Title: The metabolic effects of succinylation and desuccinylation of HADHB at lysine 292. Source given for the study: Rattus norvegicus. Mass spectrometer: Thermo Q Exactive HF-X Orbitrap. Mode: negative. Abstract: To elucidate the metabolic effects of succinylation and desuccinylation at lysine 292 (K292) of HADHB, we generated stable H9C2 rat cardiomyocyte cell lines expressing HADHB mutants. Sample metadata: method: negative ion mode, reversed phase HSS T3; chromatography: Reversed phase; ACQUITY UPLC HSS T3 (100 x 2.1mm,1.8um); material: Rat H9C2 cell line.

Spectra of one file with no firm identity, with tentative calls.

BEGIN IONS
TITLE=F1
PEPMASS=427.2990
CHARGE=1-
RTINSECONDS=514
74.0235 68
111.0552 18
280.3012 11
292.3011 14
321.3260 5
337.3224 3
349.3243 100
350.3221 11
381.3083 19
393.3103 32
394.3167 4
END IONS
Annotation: Precursor loses H2S to 393.3103. Small ions: 111.0552 C5H7N2O-, 74.0235 C2H4NO2-.

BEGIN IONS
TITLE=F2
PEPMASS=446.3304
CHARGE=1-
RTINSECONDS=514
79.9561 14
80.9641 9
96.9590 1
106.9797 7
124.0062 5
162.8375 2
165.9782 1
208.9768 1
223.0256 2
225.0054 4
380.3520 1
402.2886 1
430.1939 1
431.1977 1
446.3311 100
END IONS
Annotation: Formula candidates: C24H48NO4S-, score 0.87. The first would be C24H49NO4S as [M-H]-.

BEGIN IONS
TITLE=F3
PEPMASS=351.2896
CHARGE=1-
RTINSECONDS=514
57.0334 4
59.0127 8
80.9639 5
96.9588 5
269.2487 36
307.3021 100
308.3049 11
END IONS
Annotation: C22H39O3-; most likely C22H40O3 as [M-H]-. No structure assigned.

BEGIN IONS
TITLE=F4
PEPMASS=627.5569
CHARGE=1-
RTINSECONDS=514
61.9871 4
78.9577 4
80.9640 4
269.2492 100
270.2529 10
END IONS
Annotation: Ion formula probably C38H75O6-. Another ion of the same compound would help confirm this.

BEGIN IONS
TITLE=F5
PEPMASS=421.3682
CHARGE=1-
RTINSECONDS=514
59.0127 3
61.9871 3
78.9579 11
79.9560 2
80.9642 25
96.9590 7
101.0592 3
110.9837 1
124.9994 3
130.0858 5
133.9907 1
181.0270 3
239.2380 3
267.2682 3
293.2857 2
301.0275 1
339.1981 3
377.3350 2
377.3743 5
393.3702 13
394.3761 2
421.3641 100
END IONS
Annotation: Precursor loses CO to 393.3702. Ion formula C27H49O3-; adduct and structure open.

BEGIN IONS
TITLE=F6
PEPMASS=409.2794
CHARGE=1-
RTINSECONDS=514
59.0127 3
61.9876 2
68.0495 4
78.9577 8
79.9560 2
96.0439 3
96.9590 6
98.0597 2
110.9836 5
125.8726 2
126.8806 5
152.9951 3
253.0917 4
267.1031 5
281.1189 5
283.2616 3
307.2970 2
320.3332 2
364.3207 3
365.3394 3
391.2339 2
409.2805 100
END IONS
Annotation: Small ions: 68.0495 C4H6N-, 59.0127 C2H3O2-.

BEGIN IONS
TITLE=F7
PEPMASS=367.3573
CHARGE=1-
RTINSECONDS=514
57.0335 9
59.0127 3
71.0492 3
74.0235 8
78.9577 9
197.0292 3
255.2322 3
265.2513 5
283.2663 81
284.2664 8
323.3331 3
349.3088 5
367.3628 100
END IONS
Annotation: Small ions: 74.0235 C2H4NO2-, 57.0335 C3H5O-.

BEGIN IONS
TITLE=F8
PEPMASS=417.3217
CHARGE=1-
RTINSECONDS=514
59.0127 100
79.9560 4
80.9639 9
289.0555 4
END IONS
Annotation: Ion formula probably C23H45O6-. Estimated probability 0.61.

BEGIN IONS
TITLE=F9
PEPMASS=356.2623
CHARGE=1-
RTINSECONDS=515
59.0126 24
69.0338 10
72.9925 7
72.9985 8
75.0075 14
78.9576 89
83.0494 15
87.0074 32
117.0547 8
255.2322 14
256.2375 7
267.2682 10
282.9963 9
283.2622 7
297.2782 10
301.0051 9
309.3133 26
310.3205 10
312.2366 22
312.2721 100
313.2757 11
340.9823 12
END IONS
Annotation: C20H38NO2S-; most likely C20H39NO2S as [M-H]-. No structure assigned.

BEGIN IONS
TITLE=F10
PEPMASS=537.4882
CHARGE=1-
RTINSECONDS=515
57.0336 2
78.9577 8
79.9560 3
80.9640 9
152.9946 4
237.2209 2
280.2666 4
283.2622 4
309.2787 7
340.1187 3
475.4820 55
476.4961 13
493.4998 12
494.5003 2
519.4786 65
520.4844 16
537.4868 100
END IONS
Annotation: C34H65O4-; most likely C34H66O4 as [M-H]-. No structure assigned.

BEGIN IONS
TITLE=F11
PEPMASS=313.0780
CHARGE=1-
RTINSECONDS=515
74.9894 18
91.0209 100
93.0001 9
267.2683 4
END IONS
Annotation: Formula candidates: C14H18ClN2O2S-, score 0.12.

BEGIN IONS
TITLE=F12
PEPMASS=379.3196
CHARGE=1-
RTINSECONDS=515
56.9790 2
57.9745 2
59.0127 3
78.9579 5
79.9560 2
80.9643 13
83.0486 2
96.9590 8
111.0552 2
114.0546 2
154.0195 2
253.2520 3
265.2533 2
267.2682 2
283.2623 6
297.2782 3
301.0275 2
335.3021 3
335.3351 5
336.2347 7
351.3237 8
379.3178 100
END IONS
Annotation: Precursor loses CO to 351.3237. Ion formula probably C24H43O3-.

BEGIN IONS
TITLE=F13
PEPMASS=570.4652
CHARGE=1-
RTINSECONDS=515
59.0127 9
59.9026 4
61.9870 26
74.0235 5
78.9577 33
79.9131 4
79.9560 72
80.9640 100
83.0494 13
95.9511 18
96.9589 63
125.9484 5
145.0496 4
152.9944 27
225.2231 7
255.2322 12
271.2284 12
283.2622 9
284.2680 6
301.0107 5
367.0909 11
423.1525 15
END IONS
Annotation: Small ions: 83.0494 C5H7O-, 59.0127 C2H3O2-.

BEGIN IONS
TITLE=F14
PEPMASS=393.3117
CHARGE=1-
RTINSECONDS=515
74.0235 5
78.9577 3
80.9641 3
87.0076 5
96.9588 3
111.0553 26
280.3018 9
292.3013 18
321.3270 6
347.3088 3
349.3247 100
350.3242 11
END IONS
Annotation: Small ions: 111.0553 C5H7N2O-, 87.0076 C3H3O3-.

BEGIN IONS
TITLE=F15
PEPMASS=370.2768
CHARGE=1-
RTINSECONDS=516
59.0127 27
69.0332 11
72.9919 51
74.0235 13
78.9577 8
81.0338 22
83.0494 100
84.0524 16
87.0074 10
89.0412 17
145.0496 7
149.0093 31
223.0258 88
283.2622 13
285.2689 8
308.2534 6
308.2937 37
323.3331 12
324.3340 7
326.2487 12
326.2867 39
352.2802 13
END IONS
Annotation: Small ions: 145.0496 C6H9O4-, 87.0074 C3H3O3-, 83.0494 C5H7O-, 81.0338 C5H5O-, 74.0235 C2H4NO2-, 72.9919 C2HO3-, 59.0127 C2H3O2-.
